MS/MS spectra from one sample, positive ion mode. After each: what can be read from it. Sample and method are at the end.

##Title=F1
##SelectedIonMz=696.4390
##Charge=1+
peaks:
70.0655(22), 72.0812(18), 84.0811(3), 86.0967(20), 87.0443(20) C4H7O2+, 89.0599(100) C4H9O2+, 110.0715(3), 120.0810(7),
129.1024(3), 131.0704(6) C6H11O3+, 133.0861(59) C6H13O3+, 136.0761(8), 177.1127(12) C8H17O4+, 180.1016(3)
Interpretation: Best ion formula, uncertain: C30H66NO16+. RT = 163 s

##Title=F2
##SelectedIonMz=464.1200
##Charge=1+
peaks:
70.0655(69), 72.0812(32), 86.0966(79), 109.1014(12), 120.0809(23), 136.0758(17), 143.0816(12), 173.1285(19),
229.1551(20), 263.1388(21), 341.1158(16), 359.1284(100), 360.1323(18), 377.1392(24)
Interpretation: By mass alone: 120.0809 C8H10N+, 109.1014 C8H13+, 86.0966 C5H12N+, 72.0812 C4H10N+, 70.0655 C4H8N+. RT = 163 s

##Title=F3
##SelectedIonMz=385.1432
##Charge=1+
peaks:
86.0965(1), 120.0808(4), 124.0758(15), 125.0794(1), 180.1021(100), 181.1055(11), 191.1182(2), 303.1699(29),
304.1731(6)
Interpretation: Tentative formulas, best first: C17H25N2O6S+, score 0.23. RT = 162 s

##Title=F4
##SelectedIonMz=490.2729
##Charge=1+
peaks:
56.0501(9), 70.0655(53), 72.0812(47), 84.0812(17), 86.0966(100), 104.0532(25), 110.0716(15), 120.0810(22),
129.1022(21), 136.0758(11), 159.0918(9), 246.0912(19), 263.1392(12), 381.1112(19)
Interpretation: By mass alone: 159.0918 C10H11N2+, 120.0810 C8H10N+, 86.0966 C5H12N+, 84.0812 C5H10N+, 72.0812 C4H10N+, 70.0655 C4H8N+, 56.0501 C3H6N+. RT = 161 s

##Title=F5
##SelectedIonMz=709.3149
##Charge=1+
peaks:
70.0656(72) C4H8N+, 72.0812(71) C4H10N+, 84.0809(29) C5H10N+, 86.0967(100) C5H12N+, 87.0555(10) C3H7N2O+, 120.0810(45) C8H10N+, 129.1024(48) C6H13N2O+, 136.0760(39) C8H10NO+,
180.1019(46) C10H14NO2+, 201.1235(17) C9H17N2O3+, 279.1341(11), 303.1685(15), 377.1722(29), 378.1741(9)
Interpretation: Best ion formula, uncertain: C33H46N6NaO10+. This ion alone may not settle the call. RT = 162 s

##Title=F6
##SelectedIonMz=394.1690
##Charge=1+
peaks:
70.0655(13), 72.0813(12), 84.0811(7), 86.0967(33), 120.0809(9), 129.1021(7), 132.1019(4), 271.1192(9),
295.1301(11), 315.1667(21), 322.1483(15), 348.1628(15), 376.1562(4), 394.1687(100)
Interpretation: Neutral losses: CH2O2 to 348.1628. By mass alone: 120.0809 C8H10N+, 86.0967 C5H12N+, 84.0811 C5H10N+, 72.0813 C4H10N+, 70.0655 C4H8N+. RT = 162 s

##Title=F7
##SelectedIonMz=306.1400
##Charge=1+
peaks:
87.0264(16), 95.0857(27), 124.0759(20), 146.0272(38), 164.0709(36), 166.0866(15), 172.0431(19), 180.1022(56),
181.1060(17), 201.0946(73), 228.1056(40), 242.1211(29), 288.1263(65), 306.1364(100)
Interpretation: By mass alone: 95.0857 C7H11+. RT = 162 s

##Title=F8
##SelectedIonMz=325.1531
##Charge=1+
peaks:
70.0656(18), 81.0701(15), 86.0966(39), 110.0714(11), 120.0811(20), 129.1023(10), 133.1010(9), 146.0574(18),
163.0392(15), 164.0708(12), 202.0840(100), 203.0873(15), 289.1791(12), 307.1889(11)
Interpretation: By mass alone: 133.1010 C10H13+, 120.0811 C8H10N+, 86.0966 C5H12N+, 81.0701 C6H9+, 70.0656 C4H8N+. RT = 164 s

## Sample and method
Species: Rattus norvegicus
Mass spectrometer: Q Exactive
Run details: material: feces
Title: ONR RatStudy
Tags: Sleep Deprivation
